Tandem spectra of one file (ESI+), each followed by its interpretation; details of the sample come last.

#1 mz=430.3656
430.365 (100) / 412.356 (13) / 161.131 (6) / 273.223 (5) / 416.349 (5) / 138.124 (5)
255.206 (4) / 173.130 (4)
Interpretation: Ion formula C28H48NO2+; adduct and structure open. A better scan would help confirm this. Retention 3.6 min.

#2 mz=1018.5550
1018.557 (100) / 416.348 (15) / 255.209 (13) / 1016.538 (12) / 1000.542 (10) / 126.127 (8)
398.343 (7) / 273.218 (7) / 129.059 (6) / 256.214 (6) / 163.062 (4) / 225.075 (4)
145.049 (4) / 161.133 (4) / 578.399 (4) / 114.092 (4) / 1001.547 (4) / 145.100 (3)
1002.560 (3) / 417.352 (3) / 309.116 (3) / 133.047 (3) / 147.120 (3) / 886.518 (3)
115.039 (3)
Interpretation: Fragments: 1000.542 C50H82NO19+, 398.343 C27H44NO+, 255.209 C19H27+, 126.127 C8H16N+. Ion C50H84NO20+, likely [M+H]+ of C50H83NO20; structure open. Retention 3.7 min.
Chance of each structure for C50H83NO20 [M+H]+: Demissine, CC1CCC2C(C)C3C(CC4C5CCC6CC(OC7OC(CO)C(OC8OC(CO)C(O)C(OC9OCC(O)C(O)C9O)C8OC8OC(CO)C(O)C(O)C8O)C(O)C7O)CCC6(C)C5CCC43C)N2C1, p=10%; CC1CCC2(NC1)OC1CC3C4CCC5CC(OC6OC(CO)C(OC7OC(CO)C(O)C(OC8OCC(O)C(O)C8O)C7OC7CC(O)C(O)C(CO)O7)C(O)C6O)CCC5(C)C4CCC3(C)C1C2C, p=6%; CC1CCC2(NC1)OC1CC3C4CCC5CC(OC6OC(CO)C(OC7OC(CO)C(O)C(OC8OCC(O)C(O)C8O)C7OC7OC(C)C(O)C(O)C7O)C(O)C6O)CCC5(C)C4CCC3(C)C1C2C (in silico), p=4%; none of these, p=80%

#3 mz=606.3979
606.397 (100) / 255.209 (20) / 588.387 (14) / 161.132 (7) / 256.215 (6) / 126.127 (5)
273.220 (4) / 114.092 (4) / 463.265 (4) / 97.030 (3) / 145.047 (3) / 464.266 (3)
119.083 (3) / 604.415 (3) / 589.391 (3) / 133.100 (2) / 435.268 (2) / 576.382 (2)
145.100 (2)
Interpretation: Fragment formulas: 588.387 C34H54NO7+, 255.209 C19H27+. Ion C34H56NO8+, likely [M+H]+ of C34H55NO8; structure open. Likely class: Steroids and steroid derivatives. Retention 3.7 min.
Chance of each structure for C34H55NO8 [M+H]+: COC(=O)C1OC(OC2CCC3(C)C(CCC4C3CCC3(C)C4CC4OC5(CCC(C)CN5)C(C)C43)C2)C(O)C(O)C1O (in silico), p=13%; none of these, p=87%

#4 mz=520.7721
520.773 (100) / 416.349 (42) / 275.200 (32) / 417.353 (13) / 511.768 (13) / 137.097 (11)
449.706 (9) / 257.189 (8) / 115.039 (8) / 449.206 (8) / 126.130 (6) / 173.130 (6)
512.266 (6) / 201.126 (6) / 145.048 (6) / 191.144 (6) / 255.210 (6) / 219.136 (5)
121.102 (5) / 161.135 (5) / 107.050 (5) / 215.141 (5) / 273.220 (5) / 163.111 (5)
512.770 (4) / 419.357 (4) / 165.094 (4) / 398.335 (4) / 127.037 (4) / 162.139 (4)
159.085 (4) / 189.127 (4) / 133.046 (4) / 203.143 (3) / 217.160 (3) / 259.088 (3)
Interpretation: By mass alone: 137.097 C9H13O+, 121.102 C9H13+, 115.039 C5H7O3+. Retention 3.7 min.

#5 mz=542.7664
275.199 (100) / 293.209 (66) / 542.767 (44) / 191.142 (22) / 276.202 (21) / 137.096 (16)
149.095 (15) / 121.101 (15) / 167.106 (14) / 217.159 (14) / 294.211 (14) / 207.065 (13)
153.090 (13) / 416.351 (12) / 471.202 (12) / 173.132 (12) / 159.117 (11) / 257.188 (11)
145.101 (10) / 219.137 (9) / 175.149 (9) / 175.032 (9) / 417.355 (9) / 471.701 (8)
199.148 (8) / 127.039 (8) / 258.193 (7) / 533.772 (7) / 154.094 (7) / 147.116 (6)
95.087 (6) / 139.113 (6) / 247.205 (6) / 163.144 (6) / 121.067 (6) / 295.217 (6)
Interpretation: By mass alone: 173.132 C13H17+, 159.117 C12H15+, 145.101 C11H13+, 139.113 C9H15O+, 121.101 C9H13+, 95.087 C7H11+. Retention 3.7 min.

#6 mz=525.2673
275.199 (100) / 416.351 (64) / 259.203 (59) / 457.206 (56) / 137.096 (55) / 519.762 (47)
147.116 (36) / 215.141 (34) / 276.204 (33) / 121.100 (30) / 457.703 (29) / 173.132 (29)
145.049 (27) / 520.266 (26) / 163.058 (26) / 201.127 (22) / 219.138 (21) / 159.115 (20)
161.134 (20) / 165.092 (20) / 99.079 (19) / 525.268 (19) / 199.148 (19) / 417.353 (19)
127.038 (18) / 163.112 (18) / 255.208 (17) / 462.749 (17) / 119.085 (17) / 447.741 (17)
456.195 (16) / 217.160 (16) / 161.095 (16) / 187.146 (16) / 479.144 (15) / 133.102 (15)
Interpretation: Precursor loses C5H8 to 457.206. By mass alone: 161.134 C12H17+, 133.102 C10H13+. Retention 3.7 min.

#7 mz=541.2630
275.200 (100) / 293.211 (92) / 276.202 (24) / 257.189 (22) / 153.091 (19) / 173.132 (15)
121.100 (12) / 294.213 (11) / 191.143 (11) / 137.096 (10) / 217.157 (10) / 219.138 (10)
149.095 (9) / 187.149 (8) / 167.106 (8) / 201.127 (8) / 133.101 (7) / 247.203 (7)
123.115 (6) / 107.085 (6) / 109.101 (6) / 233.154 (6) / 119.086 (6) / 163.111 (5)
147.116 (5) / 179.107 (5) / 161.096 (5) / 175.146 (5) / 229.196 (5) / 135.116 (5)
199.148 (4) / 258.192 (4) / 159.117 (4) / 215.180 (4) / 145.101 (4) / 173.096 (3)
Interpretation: Main product ions: 293.211 C18H29O3+, 275.200 C18H27O2+, 257.189 C18H25O+, 173.132 C13H17+, 153.091 C9H13O2+, 121.100 C9H13+. Ion C27H41O11+, likely [M+H]+ of C27H40O11; structure open. Retention 3.8 min.

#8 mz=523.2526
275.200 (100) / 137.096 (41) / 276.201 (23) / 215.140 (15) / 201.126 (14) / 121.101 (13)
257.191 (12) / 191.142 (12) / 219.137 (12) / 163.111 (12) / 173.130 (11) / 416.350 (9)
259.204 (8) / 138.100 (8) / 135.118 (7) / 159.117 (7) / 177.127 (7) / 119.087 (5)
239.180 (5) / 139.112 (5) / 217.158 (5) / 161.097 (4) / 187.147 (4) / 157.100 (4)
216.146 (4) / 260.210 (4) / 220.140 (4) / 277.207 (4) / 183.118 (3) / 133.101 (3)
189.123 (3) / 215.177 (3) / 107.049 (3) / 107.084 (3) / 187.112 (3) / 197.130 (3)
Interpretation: Assigned ions: 275.200 C18H27O2+, 201.126 C14H17O+, 137.096 C9H13O+. Ion formula probably C27H39O10+. Retention 3.8 min.
Chance of each structure for C27H38O10 [M+H]+: CC(C=CC1=C(C)C(=O)CCC1(C)C)=CC=CC(C)OC1OC(COC(=O)CC(=O)O)C(O)C(O)C1O (in silico), p=12%; none of these, p=88%

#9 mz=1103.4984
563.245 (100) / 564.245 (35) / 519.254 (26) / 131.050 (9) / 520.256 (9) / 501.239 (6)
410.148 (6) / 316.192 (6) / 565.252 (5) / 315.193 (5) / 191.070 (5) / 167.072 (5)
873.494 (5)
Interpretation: Fragments: 315.193 C18H28NaO3+, 131.050 C9H7O+. Ion formula probably C54H80NaO22+. Some main peaks are unassigned, so the spectrum may be mixed. Retention 3.8 min.

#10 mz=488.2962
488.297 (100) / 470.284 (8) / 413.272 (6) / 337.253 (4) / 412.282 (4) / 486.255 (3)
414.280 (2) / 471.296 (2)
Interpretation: Main product ions: 413.272 C26H37O4+, 412.282 C24H39NNaO3+. [M+Na]+ of C26H43NO6; best candidate, uncertain: glycocholic acid, CC(CCC(=O)NCC(=O)O)C1CCC2C3C(O)CC4CC(O)CCC4(C)C3CC(O)C12C. Likely class: Steroids and steroid derivatives. Retention 4.1 min.
Chance of each structure for C26H43NO6 [M+Na]+: glycocholic acid, CC(CCC(=O)NCC(=O)O)C1CCC2C3C(O)CC4CC(O)CCC4(C)C3CC(O)C12C, p=57%; CC(CCC(=O)NCC(=O)O)C1CCC2C3CC(O)C4CC(O)CCC4(C)C3CC(O)C12C, p=4%; none of these, p=39%

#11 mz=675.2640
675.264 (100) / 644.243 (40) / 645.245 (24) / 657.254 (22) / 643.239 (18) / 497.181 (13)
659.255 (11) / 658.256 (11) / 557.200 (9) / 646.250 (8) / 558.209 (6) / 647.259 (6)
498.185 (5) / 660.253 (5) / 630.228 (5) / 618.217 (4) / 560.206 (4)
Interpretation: Precursor loses H2O to 657.254, CH4O to 643.239. Retention 4.8 min.

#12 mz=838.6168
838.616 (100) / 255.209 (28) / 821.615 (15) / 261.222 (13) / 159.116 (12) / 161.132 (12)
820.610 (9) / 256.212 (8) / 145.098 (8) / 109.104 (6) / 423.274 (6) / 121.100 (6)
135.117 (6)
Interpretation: Ion formula probably C51H84NO8+. Retention 5.5 min.
Chance of each structure for C51H83NO8 [M+H]+: CCC=CCC=CCC=CCCCCCCCC(=O)OCC1OC(OC2CCC3(C)C(CCC4C3CCC3(C)C4CC4OC5(CCC(C)CN5)C(C)C43)C2)C(O)C(O)C1O (in silico), p=12%; none of these, p=88%

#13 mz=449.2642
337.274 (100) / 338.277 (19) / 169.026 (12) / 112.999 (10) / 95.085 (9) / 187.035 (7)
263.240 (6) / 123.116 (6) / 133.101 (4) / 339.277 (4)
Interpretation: Peaks explained: 337.274 C21H37O3+, 169.026 C4H10O5P+. [M+H]+ of C22H41O7P; a weak lead is CCCCCC=CCC=CCCCCCCCC(=O)OCC(O)COP(=O)(O)OC or something close to it. Retention 6.1 min.
Chance of each structure for C22H41O7P [M+H]+: CCCCCC=CCC=CCCCCCCCC(=O)OCC(O)COP(=O)(O)OC, p=60%; CCCCCC=CCC=CCCCCCCCC(=O)OC(CO)COP(=O)(O)OC (in silico), p=4%; none of these, p=36%

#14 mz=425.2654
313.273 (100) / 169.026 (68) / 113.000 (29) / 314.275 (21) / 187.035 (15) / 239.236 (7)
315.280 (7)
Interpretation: Peaks explained: 313.273 C19H37O3+, 169.026 C4H10O5P+, 113.000 CH6O4P+. [M+H]+ of C20H41O7P; a weak lead is CCCCCCCCCCCCCCCC(=O)OCC(O)COP(=O)(O)OC or something close to it. Likely class: Glycerophospholipids. Retention 6.6 min.
Chance of each structure for C20H41O7P [M+H]+: CCCCCCCCCCCCCCCC(=O)OCC(O)COP(=O)(O)OC, p=61%; CCCCCCCCCCCCCCCC(=O)OC(CO)COP(=O)(O)OC (in silico), p=5%; none of these, p=34%

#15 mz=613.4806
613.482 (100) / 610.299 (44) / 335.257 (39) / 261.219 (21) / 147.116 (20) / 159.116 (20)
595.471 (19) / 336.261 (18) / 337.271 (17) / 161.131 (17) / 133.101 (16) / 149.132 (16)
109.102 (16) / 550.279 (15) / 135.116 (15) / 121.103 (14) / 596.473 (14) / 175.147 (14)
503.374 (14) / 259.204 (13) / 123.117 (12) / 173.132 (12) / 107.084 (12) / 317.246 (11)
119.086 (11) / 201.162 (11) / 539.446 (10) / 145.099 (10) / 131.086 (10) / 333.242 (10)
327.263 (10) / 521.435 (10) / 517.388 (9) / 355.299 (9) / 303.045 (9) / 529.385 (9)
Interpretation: Ion formula C39H65O5+; adduct and structure open. A better scan would help confirm this. Retention 8.2 min.

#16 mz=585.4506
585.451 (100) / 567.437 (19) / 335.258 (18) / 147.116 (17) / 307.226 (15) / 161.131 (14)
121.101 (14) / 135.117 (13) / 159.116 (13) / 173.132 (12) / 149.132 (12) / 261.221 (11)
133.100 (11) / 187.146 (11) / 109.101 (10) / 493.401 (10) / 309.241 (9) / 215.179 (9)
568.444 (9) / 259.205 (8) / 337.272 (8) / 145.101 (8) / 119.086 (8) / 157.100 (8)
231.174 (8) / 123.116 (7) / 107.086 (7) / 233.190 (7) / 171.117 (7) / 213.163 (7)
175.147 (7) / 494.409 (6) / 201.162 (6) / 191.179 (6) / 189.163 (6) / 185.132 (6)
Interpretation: Assigned ions: 335.258 C21H35O3+, 307.226 C19H31O3+, 159.116 C12H15+, 147.116 C11H15+, 135.117 C10H15+, 121.101 C9H13+. Ion formula C37H61O5+; adduct and structure open. Retention 8.4 min.

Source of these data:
Species: Solanum lycopersicum
MS platform: maXis
Material: petiole
Method: maXis QTOF, C18, positive mode
Data set: 3D Nightshade MaXis
